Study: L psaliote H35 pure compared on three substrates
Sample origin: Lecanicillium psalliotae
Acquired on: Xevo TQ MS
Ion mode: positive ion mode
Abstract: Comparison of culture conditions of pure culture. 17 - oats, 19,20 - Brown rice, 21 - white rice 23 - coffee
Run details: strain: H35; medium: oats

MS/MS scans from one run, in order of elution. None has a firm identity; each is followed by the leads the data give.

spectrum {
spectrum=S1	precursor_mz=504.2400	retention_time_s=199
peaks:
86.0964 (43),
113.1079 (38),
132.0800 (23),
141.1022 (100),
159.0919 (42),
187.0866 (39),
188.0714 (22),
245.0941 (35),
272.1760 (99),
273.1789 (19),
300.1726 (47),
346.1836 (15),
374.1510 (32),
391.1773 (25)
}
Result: Small ions: 159.0919 C10H11N2+, 113.1079 C6H13N2+, 86.0964 C5H12N+. Commonly read as 159.0919 (tryptophan immonium), 86.0964 (leucine or isoleucine immonium), though other structures fit. Formula: undetermined. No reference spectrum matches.

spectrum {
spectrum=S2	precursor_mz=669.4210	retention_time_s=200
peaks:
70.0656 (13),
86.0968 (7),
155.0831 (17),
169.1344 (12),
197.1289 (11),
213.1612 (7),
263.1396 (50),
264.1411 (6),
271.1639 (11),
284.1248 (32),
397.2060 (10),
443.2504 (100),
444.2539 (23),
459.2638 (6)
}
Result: Small ions: 169.1344 C9H17N2O+, 86.0968 C5H12N+, 70.0656 C4H8N+. Formula: undetermined. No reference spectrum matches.

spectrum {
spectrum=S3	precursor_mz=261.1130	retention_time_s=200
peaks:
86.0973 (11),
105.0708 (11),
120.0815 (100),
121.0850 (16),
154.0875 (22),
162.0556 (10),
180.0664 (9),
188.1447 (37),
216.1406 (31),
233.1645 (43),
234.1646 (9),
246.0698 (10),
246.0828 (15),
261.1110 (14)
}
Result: Small ions: 120.0815 C8H10N+, 105.0708 C8H9+, 86.0973 C5H12N+. Commonly read as 120.0815 (phenylalanine immonium), though other structures fit. Formula: undetermined. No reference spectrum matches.

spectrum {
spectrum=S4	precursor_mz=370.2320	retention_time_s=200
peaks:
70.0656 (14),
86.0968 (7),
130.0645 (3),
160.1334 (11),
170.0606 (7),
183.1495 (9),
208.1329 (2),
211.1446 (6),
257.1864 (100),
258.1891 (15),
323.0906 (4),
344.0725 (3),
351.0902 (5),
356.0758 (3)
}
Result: Small ions: 160.1334 C8H18NO2+, 86.0968 C5H12N+, 70.0656 C4H8N+. Formula: undetermined. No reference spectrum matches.

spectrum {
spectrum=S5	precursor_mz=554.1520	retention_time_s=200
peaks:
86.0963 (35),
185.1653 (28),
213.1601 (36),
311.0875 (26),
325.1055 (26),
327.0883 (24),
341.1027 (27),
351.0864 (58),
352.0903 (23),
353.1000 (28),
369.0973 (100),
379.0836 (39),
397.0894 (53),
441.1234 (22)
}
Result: Small ions: 86.0963 C5H12N+. Commonly read as 86.0963 (leucine or isoleucine immonium), though other structures fit. Formula: undetermined. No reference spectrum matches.

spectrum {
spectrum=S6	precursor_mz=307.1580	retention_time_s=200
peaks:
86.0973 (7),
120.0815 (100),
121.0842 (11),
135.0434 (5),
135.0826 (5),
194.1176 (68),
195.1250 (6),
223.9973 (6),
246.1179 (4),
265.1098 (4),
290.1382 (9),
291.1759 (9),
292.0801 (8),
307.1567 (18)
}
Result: Small ions: 120.0815 C8H10N+, 86.0973 C5H12N+. Commonly read as 120.0815 (phenylalanine immonium), though other structures fit. Formula candidates: C17H24ClN2O+ (49% of fragment height). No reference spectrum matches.

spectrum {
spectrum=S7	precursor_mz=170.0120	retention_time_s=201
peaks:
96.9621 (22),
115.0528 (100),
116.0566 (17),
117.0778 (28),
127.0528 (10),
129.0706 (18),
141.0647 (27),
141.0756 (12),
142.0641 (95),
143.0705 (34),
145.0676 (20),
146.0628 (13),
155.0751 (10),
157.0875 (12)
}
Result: Formula: undetermined. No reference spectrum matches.

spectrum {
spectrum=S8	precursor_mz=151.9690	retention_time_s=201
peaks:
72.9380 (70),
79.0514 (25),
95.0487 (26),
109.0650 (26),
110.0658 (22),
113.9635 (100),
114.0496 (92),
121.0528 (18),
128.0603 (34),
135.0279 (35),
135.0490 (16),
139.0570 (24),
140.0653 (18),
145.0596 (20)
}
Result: Formula: undetermined. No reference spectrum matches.

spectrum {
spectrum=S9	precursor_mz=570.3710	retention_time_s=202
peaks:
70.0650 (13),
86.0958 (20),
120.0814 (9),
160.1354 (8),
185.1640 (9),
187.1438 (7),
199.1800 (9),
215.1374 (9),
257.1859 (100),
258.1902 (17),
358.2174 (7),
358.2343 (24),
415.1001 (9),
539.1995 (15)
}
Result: Small ions: 120.0814 C8H10N+, 70.0650 C4H8N+. Formula: undetermined. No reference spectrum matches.

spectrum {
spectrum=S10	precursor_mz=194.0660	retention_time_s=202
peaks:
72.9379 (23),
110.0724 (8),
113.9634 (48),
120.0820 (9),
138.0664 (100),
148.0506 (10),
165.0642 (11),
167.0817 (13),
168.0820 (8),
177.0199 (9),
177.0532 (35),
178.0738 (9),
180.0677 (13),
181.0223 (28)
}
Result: Small ions: 138.0664 C6H8N3O+. Formula: undetermined. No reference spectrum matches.

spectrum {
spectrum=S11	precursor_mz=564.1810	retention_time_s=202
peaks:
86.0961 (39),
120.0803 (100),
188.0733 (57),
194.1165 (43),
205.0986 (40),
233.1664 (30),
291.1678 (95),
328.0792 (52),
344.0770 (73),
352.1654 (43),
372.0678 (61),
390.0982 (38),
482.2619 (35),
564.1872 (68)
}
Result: Small ions: 120.0803 C8H10N+, 86.0961 C5H12N+. Commonly read as 120.0803 (phenylalanine immonium), 86.0961 (leucine or isoleucine immonium), though other structures fit. Formula: undetermined. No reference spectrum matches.

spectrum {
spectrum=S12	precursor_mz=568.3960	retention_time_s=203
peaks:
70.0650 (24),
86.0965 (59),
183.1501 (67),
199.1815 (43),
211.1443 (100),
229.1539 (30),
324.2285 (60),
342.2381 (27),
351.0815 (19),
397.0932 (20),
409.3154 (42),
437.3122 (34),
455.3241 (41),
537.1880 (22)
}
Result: Small ions: 86.0965 C5H12N+, 70.0650 C4H8N+. Commonly read as 86.0965 (leucine or isoleucine immonium), 70.0650 (proline immonium), though other structures fit. Formula candidates: C30H54N3O7+ (65% of fragment height). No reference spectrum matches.

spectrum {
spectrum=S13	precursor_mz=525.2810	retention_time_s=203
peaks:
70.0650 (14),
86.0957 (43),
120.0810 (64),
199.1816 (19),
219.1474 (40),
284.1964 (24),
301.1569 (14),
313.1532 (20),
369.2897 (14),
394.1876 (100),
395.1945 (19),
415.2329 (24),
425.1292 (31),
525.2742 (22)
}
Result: Small ions: 120.0810 C8H10N+, 70.0650 C4H8N+. Commonly read as 120.0810 (phenylalanine immonium), though other structures fit. Formula: undetermined. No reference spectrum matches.

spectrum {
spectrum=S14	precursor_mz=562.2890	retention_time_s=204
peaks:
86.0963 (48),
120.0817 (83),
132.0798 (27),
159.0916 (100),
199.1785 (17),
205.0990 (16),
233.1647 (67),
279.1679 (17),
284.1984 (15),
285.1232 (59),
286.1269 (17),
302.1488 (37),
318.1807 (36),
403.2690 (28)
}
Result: Small ions: 159.0916 C10H11N2+, 120.0817 C8H10N+, 86.0963 C5H12N+. Commonly read as 159.0916 (tryptophan immonium), 120.0817 (phenylalanine immonium), 86.0963 (leucine or isoleucine immonium), though other structures fit. Formula: undetermined. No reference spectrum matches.

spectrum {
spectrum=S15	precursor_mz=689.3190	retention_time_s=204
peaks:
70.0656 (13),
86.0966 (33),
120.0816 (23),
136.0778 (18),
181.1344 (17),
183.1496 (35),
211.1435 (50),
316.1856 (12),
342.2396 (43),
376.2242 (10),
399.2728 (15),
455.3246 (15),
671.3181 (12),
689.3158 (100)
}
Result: Small ions: 120.0816 C8H10N+, 86.0966 C5H12N+, 70.0656 C4H8N+. Commonly read as 120.0816 (phenylalanine immonium), 86.0966 (leucine or isoleucine immonium), 70.0656 (proline immonium), though other structures fit. Formula: undetermined. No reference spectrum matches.

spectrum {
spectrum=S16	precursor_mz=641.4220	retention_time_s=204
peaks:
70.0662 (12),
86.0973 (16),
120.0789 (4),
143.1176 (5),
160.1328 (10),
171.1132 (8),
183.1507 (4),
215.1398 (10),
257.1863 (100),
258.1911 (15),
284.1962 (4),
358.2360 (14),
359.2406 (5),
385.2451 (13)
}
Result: Small ions: 171.1132 C8H15N2O2+, 86.0973 C5H12N+. Commonly read as 86.0973 (leucine or isoleucine immonium), though other structures fit. Formula: undetermined. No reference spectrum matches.

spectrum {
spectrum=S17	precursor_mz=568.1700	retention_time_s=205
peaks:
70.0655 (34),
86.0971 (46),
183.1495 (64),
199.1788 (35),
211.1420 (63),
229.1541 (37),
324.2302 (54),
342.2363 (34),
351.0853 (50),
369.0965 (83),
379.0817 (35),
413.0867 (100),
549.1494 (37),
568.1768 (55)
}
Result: Small ions: 86.0971 C5H12N+, 70.0655 C4H8N+. Commonly read as 86.0971 (leucine or isoleucine immonium), 70.0655 (proline immonium), though other structures fit. Formula: undetermined. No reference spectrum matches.

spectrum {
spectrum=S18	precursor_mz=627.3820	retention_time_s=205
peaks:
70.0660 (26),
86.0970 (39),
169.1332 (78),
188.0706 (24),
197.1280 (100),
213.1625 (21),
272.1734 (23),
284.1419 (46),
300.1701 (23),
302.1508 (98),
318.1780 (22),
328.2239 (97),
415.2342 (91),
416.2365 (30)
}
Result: Small ions: 86.0970 C5H12N+, 70.0660 C4H8N+. Commonly read as 86.0970 (leucine or isoleucine immonium), 70.0660 (proline immonium), though other structures fit. Formula: undetermined. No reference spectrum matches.

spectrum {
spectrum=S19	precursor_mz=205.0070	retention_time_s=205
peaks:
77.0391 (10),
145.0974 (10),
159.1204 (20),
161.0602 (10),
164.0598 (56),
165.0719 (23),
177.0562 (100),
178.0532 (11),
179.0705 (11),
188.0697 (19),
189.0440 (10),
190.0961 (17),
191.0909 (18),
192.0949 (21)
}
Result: Small ions: 77.0391 C6H5+. Formula: undetermined. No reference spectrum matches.

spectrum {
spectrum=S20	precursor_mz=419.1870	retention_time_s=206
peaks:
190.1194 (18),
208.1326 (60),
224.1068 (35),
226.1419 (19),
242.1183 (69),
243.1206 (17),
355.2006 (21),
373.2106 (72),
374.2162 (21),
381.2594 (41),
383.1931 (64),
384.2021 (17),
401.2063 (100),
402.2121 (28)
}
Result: Formula: undetermined. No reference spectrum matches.

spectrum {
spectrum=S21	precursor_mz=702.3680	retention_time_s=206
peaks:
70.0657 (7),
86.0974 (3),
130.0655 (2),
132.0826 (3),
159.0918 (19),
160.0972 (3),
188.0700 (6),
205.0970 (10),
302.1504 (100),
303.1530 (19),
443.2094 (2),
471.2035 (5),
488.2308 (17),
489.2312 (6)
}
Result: Small ions: 159.0918 C10H11N2+, 70.0657 C4H8N+. Commonly read as 159.0918 (tryptophan immonium), though other structures fit. Formula: undetermined. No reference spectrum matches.

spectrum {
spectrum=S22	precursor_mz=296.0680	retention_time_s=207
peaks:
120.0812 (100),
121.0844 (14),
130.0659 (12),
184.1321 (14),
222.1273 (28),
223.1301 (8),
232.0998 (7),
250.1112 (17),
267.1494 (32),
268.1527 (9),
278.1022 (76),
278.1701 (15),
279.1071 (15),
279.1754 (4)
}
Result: Small ions: 130.0659 C9H8N+, 120.0812 C8H10N+. Commonly read as 120.0812 (phenylalanine immonium), though other structures fit. Formula: undetermined. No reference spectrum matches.

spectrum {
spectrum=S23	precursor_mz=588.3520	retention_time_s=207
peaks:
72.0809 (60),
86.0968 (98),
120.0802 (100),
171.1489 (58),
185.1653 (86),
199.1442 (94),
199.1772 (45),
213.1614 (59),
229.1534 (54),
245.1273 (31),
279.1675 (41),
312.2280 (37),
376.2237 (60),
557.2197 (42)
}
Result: Tentative composition C29H46N7O6+.
Possible structures for C29H42N6O6 [M+NH4]+ (probability): CC(C)CC1NC(=O)C(C)NC(=O)C2CCCN2C(=O)C(C)NC(=O)C(Cc2ccccc2)NC(=O)C(C)NC1=O: 0.06; CCC1CN(C(=O)C2CCC(=O)N2)CC(=O)NC(C)C(=O)NC(CC(C)C)C(=O)NC(Cc2ccccc2)C(=O)N1: 0.05; none of these: 0.89
Fragment ions: 72.0809 C4H10N+; 86.0968 C5H12N+; 120.0802 C8H10N+; 171.1489 C9H19N2O+; 185.1653 C10H21N2O+; 199.1442 C10H19N2O2+; 279.1675 C10H23N4O5+; 312.2280 C16H30N3O3+; 376.2237 C20H30N3O4+

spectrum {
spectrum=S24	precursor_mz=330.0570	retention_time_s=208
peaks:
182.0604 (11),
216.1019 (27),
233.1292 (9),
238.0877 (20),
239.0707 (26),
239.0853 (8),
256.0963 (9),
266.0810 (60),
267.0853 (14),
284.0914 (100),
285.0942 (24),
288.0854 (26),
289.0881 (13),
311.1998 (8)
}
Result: Formula: undetermined. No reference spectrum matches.

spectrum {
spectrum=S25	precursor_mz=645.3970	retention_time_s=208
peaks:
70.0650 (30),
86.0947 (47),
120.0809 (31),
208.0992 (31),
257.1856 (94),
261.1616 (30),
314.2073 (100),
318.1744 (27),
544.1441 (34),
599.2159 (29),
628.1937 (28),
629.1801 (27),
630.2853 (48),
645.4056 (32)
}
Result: Small ions: 120.0809 C8H10N+, 70.0650 C4H8N+. Commonly read as 120.0809 (phenylalanine immonium), 70.0650 (proline immonium), though other structures fit. Formula: undetermined. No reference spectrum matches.

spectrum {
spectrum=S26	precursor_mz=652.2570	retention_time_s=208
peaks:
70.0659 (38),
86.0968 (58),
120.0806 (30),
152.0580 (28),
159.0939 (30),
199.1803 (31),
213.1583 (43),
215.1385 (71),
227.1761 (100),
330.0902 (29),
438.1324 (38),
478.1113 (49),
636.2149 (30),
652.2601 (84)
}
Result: Small ions: 120.0806 C8H10N+, 86.0968 C5H12N+, 70.0659 C4H8N+. Commonly read as 120.0806 (phenylalanine immonium), 86.0968 (leucine or isoleucine immonium), 70.0659 (proline immonium), though other structures fit. Formula: undetermined. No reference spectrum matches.

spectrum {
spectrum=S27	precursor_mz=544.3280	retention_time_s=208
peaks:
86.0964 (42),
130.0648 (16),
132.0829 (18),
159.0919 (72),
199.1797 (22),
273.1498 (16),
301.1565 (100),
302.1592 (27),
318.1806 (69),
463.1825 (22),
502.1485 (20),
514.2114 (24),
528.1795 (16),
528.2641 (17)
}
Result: Small ions: 159.0919 C10H11N2+, 130.0648 C9H8N+, 86.0964 C5H12N+. Commonly read as 159.0919 (tryptophan immonium), 130.0648 (indole methylene), 86.0964 (leucine or isoleucine immonium), though other structures fit. Formula: undetermined. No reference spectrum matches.

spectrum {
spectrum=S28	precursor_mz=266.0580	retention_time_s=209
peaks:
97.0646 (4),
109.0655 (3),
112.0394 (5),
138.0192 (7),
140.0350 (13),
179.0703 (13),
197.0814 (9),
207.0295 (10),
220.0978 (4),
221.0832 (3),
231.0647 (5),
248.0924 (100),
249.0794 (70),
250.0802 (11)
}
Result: Small ions: 140.0350 C6H6NO3+, 112.0394 C5H6NO2+. Formula: undetermined. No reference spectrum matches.

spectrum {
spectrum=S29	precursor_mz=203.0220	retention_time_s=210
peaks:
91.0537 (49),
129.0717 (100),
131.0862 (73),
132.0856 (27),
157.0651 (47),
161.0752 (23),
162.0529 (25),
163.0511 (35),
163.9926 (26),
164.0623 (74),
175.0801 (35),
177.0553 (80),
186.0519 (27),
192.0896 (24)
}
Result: Formula: undetermined. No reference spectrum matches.
